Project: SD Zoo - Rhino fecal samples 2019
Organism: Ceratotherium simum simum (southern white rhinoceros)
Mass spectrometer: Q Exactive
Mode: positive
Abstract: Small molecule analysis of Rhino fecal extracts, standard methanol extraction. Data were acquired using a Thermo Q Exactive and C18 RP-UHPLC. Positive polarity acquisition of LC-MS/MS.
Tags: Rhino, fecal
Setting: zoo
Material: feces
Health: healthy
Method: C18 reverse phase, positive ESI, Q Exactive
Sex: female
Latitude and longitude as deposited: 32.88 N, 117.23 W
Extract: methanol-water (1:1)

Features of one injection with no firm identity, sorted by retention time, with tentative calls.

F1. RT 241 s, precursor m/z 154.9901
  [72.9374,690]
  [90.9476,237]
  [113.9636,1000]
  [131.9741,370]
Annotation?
Reads as inorganic or metal-containing ion.

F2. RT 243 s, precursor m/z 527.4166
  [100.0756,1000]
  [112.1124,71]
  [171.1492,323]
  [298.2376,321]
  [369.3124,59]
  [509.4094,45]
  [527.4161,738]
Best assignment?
Tentative formulas, best first: C28H55N4O5+, score 0.45. Low-mass fragments fit 171.1492 C9H19N2O+, 112.1124 C7H14N+, 100.0756 C5H10NO+.

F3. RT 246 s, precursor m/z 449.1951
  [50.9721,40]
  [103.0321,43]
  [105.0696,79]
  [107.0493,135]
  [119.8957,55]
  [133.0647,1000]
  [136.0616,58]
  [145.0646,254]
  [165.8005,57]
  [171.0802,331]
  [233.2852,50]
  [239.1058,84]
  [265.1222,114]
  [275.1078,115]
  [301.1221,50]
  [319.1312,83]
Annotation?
C27H29O6+; most likely C27H28O6 as [M+H]+. No structure assigned.
Peak assignments: 105.0696 = C8H9+; 107.0493 = C7H7O+; 133.0647 = C9H9O+; 145.0646 = C10H9O+; 171.0802 = C12H11O+; 239.1058 = C16H15O2+; 265.1222 = C18H17O2+; 301.1221 = C21H17O2+

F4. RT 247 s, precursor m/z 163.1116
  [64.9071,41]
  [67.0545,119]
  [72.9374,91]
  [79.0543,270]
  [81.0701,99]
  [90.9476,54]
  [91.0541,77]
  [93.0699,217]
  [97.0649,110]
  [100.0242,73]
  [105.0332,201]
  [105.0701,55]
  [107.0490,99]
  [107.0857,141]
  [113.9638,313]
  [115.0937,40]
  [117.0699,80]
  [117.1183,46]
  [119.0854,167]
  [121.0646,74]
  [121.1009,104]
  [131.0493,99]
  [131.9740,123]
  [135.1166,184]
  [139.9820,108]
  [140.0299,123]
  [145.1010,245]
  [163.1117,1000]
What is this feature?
The ion is C11H15O+.
Peak assignments: 67.0545 = C5H7+ (loss of C6H8O); 79.0543 = C6H7+ (loss of C5H8O); 81.0701 = C6H9+ (loss of C5H6O); 91.0541 = C7H7+ (loss of C4H8O); 93.0699 = C7H9+ (loss of C4H6O); 97.0649 = C6H9O+ (loss of C5H6); 105.0332 = C7H5O+ (loss of C4H10); 105.0701 = C8H9+ (loss of C3H6O); 107.0490 = C7H7O+ (loss of C4H8); 107.0857 = C8H11+ (loss of C3H4O); 117.0699 = C9H9+ (loss of C2H6O); 119.0854 = C9H11+ (loss of C2H4O); 121.0646 = C8H9O+ (loss of C3H6); 121.1009 = C9H13+ (loss of C2H2O); 135.1166 = C10H15+ (loss of CO); 145.1010 = C11H13+ (loss of H2O); 163.1117 = precursor

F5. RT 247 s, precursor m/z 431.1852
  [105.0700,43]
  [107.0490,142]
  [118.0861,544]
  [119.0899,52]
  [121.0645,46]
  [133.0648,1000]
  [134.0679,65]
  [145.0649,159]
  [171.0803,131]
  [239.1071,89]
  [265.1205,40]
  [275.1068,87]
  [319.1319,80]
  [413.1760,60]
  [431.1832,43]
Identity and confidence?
The ion is C27H27O5+. A better scan would help confirm this.
Peak assignments: 105.0700 = C8H9+; 107.0490 = C7H7O+; 121.0645 = C8H9O+; 133.0648 = C9H9O+; 145.0649 = C10H9O+; 171.0803 = C12H11O+; 239.1071 = C16H15O2+; 275.1068 = C19H15O2+; 319.1319 = C21H19O3+; 413.1760 = C27H25O4+ (loss of H2O); 431.1832 = precursor

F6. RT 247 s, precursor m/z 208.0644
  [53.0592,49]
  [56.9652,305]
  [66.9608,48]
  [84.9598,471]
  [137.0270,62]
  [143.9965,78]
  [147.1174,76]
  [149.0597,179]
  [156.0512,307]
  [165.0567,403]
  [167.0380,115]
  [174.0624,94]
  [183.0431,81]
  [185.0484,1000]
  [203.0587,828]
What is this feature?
Reads as calcium adduct ion (CaC9H14NO2+).

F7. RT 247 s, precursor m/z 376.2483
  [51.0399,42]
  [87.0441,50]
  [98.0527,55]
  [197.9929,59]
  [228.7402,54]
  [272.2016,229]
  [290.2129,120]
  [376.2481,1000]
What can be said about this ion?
Tentative composition C22H34NO4+. A better scan would help confirm this.

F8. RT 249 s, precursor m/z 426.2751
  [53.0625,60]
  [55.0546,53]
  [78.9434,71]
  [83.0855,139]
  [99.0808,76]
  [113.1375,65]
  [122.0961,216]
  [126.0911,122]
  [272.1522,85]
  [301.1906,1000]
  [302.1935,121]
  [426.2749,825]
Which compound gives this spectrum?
Tentative composition C25H36N3O3+.
Peak assignments: 55.0546 = C4H7+; 83.0855 = C6H11+; 99.0808 = C6H11O+; 122.0961 = C8H12N+; 126.0911 = C7H12NO+; 301.1906 = C18H25N2O2+; 426.2749 = precursor

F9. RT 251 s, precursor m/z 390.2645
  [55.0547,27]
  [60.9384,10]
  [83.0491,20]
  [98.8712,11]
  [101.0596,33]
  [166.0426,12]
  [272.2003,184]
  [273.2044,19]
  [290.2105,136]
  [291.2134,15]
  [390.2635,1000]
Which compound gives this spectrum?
The ion is C23H36NO4+. A better scan would help confirm this.
Peak assignments: 55.0547 = C4H7+; 83.0491 = C5H7O+; 101.0596 = C5H9O2+; 272.2003 = C18H26NO+; 290.2105 = C18H28NO2+; 390.2635 = precursor

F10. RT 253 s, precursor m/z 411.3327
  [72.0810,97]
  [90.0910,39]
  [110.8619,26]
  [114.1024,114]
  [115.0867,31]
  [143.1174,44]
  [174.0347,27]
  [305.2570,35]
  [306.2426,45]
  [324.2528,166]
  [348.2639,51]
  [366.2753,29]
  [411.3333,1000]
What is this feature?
C22H43N4O3+; most likely C22H42N4O3 as [M+H]+. No structure assigned.
Peak assignments: 72.0810 = C4H10N+; 90.0910 = C4H12NO+; 114.1024 = C5H12N3+; 115.0867 = C5H11N2O+; 143.1174 = C7H15N2O+; 306.2426 = C19H32NO2+; 324.2528 = C19H34NO3+ (loss of C3H9N3); 348.2639 = C20H34N3O2+ (loss of C2H9NO); 366.2753 = C20H36N3O3+ (loss of C2H7N); 411.3333 = precursor

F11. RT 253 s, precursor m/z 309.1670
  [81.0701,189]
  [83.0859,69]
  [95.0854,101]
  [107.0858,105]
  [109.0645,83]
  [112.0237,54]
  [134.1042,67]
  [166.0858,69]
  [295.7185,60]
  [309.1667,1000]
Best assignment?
Tentative composition C15H26NaO5+. A better scan would help confirm this.
Peak assignments: 81.0701 = C6H9+; 83.0859 = C6H11+; 95.0854 = C7H11+; 107.0858 = C8H11+; 109.0645 = C7H9O+; 309.1667 = precursor

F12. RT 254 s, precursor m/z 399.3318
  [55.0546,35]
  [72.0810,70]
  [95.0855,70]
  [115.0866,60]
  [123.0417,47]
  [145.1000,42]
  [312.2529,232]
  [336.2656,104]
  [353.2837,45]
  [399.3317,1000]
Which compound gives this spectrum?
C21H43N4O3+; most likely C21H42N4O3 as [M+H]+. No structure assigned. A better scan would help confirm this.
Peak assignments: 55.0546 = C4H7+; 72.0810 = C4H10N+; 95.0855 = C7H11+; 115.0866 = C5H11N2O+; 123.0417 = C5H5N3O+•; 312.2529 = C18H34NO3+ (loss of C3H9N3); 399.3317 = precursor

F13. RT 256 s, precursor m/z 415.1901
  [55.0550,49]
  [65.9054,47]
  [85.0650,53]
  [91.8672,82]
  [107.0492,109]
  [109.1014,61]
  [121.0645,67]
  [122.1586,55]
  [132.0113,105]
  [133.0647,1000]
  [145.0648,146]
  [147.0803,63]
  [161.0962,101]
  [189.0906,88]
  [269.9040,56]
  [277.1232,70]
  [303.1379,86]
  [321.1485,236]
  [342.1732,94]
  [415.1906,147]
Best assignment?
Tentative composition C27H27O4+. Another ion of the same compound would help confirm this.
Peak assignments: 55.0550 = C4H7+; 85.0650 = C5H9O+; 107.0492 = C7H7O+; 109.1014 = C8H13+; 121.0645 = C8H9O+; 133.0647 = C9H9O+; 145.0648 = C10H9O+; 147.0803 = C10H11O+; 161.0962 = C11H13O+; 189.0906 = C12H13O2+; 277.1232 = C19H17O2+; 303.1379 = C21H19O2+; 321.1485 = C21H21O3+ (loss of C6H6O); 415.1906 = precursor

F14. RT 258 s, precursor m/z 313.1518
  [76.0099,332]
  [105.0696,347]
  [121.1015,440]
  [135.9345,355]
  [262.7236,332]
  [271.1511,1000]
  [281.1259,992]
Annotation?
Tentative composition C16H22N2NaO3+. A better scan would help confirm this.

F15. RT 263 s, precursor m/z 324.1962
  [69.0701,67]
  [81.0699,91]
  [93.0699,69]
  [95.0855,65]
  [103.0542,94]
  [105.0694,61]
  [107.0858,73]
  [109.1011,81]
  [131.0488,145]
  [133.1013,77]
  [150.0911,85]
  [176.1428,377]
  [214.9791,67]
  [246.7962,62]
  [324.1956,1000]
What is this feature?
The ion is C21H26NO2+. A better scan would help confirm this.
Peak assignments: 69.0701 = C5H9+; 81.0699 = C6H9+; 93.0699 = C7H9+; 95.0855 = C7H11+; 103.0542 = C8H7+; 105.0694 = C8H9+; 107.0858 = C8H11+; 109.1011 = C8H13+; 131.0488 = C9H7O+; 133.1013 = C10H13+; 150.0911 = C9H12NO+; 176.1428 = C12H18N+; 324.1956 = precursor

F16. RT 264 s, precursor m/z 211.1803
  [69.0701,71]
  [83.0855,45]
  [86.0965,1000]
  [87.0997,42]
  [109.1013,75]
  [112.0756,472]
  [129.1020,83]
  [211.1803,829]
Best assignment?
Likely N-cyclohexylpiperidine-1-carboxamide, O=C(NC1CCCCC1)N1CCCCC1 (C12H22N2O, [M+H]+).
Peak assignments: 69.0701 = C5H9+; 83.0855 = C6H11+ from *C1CCCCC1; 86.0965 = C5H12N+ from *N1CCCCC1; 109.1013 = C8H13+; 112.0756 = C6H10NO+ from *C(=O)N1CCCCC1; 129.1020 = C6H13N2O+ from *NC(=O)N1CCCCC1; 211.1803 = precursor
Possible structures for C12H22N2O [M+H]+ (probability): N-cyclohexylpiperidine-1-carboxamide, O=C(NC1CCCCC1)N1CCCCC1: 0.72; other: 0.28

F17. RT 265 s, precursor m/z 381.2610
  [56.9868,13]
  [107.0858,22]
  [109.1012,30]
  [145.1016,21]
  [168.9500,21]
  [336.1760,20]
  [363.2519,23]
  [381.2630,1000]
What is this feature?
Tentative composition C20H38NaO5+.

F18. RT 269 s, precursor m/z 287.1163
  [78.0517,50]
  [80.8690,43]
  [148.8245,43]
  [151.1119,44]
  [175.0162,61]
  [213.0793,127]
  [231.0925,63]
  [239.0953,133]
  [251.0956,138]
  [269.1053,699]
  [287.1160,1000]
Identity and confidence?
Reads as metal adduct ion.

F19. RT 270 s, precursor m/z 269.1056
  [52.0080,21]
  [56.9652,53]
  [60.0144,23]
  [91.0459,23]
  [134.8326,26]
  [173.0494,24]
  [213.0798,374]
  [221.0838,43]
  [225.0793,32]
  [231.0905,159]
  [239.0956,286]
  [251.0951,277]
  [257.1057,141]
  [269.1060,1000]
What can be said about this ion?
Reads as metal adduct ion.
